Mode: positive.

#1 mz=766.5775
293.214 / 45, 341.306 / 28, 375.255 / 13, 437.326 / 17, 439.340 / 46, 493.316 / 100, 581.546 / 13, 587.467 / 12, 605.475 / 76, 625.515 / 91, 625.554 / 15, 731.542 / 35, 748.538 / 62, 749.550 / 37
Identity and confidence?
Precursor loses NH3 to 749.550, H2O + NH3 to 731.542. Formula: undetermined. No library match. It comes off at 338 s.

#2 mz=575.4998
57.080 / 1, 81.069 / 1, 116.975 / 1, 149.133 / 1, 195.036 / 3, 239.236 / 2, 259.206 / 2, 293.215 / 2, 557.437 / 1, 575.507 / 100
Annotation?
Small ions: 149.133 C11H17+, 81.069 C6H9+. Formula: undetermined. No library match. It comes off at 318 s.

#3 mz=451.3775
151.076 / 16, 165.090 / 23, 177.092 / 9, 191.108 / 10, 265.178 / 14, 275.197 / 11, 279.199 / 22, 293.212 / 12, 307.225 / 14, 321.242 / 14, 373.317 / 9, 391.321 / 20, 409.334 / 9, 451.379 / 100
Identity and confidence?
Small ions: 151.076 C9H11O2+. Formula: undetermined. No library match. It comes off at 288 s.

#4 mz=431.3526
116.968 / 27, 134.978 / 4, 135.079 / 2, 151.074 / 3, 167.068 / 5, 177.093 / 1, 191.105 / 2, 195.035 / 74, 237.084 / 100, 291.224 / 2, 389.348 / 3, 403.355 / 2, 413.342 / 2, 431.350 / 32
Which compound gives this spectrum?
Best ion formula, uncertain: C28H47O3+. May be an in-source fragment. Some main peaks are unassigned, so the spectrum may be mixed. It comes off at 300 s.

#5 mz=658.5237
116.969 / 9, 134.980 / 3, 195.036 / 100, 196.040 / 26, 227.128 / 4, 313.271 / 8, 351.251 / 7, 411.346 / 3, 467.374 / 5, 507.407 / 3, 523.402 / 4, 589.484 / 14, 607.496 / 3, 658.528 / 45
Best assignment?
Best ion formula, uncertain: C37H72NO8+. This ion alone may not settle the call. It comes off at 299 s.

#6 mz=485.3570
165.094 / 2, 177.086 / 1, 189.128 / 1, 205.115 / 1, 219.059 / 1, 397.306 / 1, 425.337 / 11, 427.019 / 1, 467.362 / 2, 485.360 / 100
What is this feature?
Best ion formula, uncertain: C29H50NaO4+. This ion alone may not settle the call. Confidence 0.72. It comes off at 290 s.
Annotated peaks: 189.128 = C13H17O+; 397.306 = C25H42NaO2+; 425.337 = C27H46NaO2+; 485.360 = C29H50NaO4+ (precursor)

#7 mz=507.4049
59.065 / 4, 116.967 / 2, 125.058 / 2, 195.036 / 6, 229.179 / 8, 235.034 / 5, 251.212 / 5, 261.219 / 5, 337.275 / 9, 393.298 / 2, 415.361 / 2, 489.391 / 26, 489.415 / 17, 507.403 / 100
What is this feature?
Best ion formula, uncertain: C31H55O5+. It comes off at 315 s.

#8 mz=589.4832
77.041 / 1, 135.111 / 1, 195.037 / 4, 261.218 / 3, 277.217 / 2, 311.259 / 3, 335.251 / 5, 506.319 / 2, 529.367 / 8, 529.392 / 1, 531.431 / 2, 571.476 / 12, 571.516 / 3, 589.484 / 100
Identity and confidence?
Best ion formula, uncertain: C37H65O5+. It comes off at 312 s.

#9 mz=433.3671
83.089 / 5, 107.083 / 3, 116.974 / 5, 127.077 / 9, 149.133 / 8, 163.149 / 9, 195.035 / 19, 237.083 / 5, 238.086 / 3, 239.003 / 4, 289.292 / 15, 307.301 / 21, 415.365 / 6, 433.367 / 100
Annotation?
Best ion formula, uncertain: C28H49O3+. It comes off at 328 s.

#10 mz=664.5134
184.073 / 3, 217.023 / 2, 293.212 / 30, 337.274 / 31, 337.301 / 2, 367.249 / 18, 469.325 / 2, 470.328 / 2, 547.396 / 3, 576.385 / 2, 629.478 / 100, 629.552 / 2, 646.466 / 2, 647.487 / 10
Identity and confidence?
Precursor loses NH3 to 647.487, H2O + NH3 to 629.478. Tentative formulas, best first: C39H70NO7+ (score 0.81, explains 74%). If C39H70NO7+: main product ions: 647.487 C39H67O7+, 629.478 C39H65O6+, 367.249 C21H35O5+, 337.274 C21H37O3+, 293.212 C18H29O3+. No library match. It comes off at 289 s.

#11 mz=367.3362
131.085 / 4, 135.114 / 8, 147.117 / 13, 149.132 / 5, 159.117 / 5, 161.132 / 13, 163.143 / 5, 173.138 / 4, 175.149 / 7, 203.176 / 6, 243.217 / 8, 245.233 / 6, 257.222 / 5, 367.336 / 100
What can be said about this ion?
Best ion formula, uncertain: C27H43+. It comes off at 317 s.

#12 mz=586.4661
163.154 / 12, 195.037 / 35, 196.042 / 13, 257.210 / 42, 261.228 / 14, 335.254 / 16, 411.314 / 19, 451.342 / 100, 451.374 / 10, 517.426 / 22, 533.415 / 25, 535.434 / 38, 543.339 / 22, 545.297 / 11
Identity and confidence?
Formula: undetermined. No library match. It comes off at 260 s.

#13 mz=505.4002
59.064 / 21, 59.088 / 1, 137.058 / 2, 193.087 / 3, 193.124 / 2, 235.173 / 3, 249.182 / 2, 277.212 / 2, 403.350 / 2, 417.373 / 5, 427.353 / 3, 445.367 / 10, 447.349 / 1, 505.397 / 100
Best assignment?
Precursor loses C6H6 to 427.353. Formula: undetermined. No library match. It comes off at 276 s.

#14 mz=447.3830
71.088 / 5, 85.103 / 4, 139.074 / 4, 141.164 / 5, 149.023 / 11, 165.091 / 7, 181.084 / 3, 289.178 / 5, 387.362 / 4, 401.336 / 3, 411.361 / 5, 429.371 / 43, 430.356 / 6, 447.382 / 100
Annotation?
Best ion formula, uncertain: C29H51O3+. This ion alone may not settle the call. Confidence 0.87. It comes off at 328 s.
Annotated peaks: 141.164 = C10H21+; 165.091 = C10H13O2+; 387.362 = C27H47O+; 411.361 = C29H47O+; 429.371 = C29H49O2+; 447.382 = C29H51O3+ (precursor)

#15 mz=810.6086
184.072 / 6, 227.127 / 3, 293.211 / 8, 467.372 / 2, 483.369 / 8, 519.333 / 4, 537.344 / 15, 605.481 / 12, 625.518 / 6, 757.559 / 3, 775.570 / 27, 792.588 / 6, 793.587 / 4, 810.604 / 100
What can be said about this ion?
Precursor loses NH3 to 793.587, H2O + NH3 to 775.570. Formula: undetermined. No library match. It comes off at 299 s.

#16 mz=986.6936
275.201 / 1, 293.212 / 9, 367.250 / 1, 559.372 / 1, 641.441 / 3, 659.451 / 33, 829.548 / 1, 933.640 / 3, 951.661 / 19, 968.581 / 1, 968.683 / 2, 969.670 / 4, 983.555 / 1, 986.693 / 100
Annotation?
Precursor loses NH3 to 969.670, H2O + NH3 to 951.661. Formula: undetermined. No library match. It comes off at 276 s.

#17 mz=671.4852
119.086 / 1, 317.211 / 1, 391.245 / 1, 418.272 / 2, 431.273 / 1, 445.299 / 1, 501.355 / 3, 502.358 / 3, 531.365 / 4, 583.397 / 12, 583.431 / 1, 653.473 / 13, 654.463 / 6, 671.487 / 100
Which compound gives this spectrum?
Best ion formula, uncertain: C39H68NaO7+. It comes off at 324 s.
Annotated peaks: 119.086 = C9H11+; 317.211 = C20H29O3+; 391.245 = C21H36NaO5+; 583.397 = C34H56NaO6+; 583.431 = C35H60NaO5+; 653.473 = C39H66NaO6+; 671.487 = C39H68NaO7+ (precursor)

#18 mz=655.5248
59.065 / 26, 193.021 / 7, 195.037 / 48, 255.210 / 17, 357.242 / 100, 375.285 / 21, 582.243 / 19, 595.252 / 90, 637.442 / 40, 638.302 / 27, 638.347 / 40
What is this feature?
Best ion formula, uncertain: C37H71N2O7+. This ion alone may not settle the call. It comes off at 303 s.

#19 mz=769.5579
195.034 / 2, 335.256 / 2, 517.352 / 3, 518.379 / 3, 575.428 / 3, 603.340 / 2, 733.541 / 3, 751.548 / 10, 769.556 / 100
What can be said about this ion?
Precursor loses H2O to 751.548, 2 H2O to 733.541. Formula: undetermined. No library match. It comes off at 266 s.

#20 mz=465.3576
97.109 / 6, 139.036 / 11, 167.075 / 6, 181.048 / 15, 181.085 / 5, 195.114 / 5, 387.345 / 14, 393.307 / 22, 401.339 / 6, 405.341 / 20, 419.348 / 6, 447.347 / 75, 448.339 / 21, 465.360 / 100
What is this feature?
Best ion formula, uncertain: C28H49O5+. It comes off at 280 s.

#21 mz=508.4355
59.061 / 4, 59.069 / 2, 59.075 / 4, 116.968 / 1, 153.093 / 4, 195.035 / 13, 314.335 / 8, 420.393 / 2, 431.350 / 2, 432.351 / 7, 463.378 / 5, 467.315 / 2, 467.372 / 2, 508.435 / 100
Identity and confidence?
Precursor loses C2H7N to 463.378. Small ions: 59.061 C2H7N2+. Formula: undetermined. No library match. It comes off at 291 s.

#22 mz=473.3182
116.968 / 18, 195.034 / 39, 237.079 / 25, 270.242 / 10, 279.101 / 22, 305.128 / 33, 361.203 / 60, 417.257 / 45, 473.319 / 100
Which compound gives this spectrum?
Best ion formula, uncertain: C29H46O3P+. This ion alone may not settle the call. It comes off at 280 s.

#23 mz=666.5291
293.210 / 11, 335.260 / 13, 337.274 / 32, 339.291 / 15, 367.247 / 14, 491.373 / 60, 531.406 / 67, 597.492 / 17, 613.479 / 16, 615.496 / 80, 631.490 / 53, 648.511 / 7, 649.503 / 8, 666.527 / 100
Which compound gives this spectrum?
Precursor loses NH3 to 649.503, H2O + NH3 to 631.490. Formula: undetermined. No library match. It comes off at 323 s.

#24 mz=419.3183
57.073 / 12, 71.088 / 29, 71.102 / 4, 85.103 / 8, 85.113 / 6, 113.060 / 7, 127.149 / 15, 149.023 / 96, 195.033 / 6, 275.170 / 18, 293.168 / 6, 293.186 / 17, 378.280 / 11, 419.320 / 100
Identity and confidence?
Small ions: 127.149 C9H19+, 113.060 C6H9O2+. Tentative formulas, best first: C23H47O4S+ (score 0.09, explains 40%). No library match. It comes off at 275 s.

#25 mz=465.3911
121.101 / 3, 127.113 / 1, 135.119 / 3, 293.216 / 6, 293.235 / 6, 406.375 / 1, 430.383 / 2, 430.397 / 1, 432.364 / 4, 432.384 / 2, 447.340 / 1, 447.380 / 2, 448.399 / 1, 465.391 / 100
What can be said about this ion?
Precursor loses H2O to 447.380. Small ions: 121.101 C9H13+. Formula: undetermined. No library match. It comes off at 337 s.

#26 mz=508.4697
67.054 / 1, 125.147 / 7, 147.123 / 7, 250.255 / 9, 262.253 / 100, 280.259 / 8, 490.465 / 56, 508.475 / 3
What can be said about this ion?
A weak lead: Cer 32:2;O2, C32H61NO3, [M+H]+. Confidence 0.67. It comes off at 337 s.
Annotated peaks: 262.253 = C18H32N+; 490.465 = C32H60NO2+; 508.475 = C32H62NO3+ (precursor)

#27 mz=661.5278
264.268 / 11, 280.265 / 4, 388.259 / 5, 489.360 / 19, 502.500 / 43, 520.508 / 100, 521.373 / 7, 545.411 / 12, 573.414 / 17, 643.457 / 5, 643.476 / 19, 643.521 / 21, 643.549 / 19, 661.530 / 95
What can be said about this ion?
A weak lead: PE-Cer 34:1;O2, C36H73N2O6P, [M+H]+. Confidence 0.69. It comes off at 360 s.
Annotated peaks: 264.268 = C18H34N+; 280.265 = C18H34NO+; 388.259 = C20H39NO4P+; 502.500 = C34H64NO+; 520.508 = C34H66NO2+; 521.373 = C26H54N2O6P+; 545.411 = C29H58N2O5P+; 643.521 = C36H72N2O5P+; 661.530 = C36H74N2O6P+ (precursor)

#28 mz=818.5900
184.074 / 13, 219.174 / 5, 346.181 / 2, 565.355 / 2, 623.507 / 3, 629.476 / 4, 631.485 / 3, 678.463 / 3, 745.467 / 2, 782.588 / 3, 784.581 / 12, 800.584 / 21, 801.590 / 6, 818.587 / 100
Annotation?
A weak lead: PC 36:2;O2, C44H84NO10P, [M+H]+. This scan alone may not settle the call. Confidence 0.52. It comes off at 316 s.
Annotated peaks: 184.074 = C5H15NO4P+; 219.174 = C15H23O+; 346.181 = C23H24NO2+; 629.476 = C32H70O9P+; 800.584 = C44H83NO9P+; 818.587 = C44H85NO10P+ (precursor)

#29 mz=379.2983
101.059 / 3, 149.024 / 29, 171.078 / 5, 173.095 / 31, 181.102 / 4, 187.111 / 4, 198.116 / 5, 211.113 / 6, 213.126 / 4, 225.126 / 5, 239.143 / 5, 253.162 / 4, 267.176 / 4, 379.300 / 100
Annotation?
Formula: undetermined. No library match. It comes off at 287 s.

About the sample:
Study organism: Homo sapiens/Rattus norvegicus
Method: QTOF positive mode
Project: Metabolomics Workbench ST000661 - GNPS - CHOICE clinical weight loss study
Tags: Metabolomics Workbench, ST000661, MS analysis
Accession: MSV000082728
